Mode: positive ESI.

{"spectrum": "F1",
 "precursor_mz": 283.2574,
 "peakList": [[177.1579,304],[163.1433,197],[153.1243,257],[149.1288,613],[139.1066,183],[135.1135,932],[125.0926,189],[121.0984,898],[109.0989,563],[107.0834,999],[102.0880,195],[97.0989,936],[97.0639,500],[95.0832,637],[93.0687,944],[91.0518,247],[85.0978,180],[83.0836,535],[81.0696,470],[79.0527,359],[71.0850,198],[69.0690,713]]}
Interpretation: By mass alone: 81.0696 C6H9+, 71.0850 C5H11+, 69.0690 C5H9+. Observed at 507 s.

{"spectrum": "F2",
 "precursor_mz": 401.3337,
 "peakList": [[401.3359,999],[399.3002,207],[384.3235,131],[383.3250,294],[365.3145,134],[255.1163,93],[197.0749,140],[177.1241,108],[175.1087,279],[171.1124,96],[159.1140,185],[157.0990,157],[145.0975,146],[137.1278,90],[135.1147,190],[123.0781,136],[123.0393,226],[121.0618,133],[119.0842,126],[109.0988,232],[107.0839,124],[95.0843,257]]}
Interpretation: Precursor loses H2O to 383.3250. Observed at 532 s.

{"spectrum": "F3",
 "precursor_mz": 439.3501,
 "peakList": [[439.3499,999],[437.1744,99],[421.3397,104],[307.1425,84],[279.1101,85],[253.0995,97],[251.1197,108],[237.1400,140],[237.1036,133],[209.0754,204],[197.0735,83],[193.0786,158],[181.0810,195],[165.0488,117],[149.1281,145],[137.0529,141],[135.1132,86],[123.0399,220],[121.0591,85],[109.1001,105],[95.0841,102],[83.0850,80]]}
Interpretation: Precursor loses H2O to 421.3397. By mass alone: 149.1281 C6H17N2O2+, 83.0850 C6H11+. Observed at 542 s.

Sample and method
Source: Homo sapiens
Mass spectrometer: maXis
This injection: material: infant stool; method: C18 RP-UHPLC, positive mode, Bruker maXis; clinical group: preterm infant
Data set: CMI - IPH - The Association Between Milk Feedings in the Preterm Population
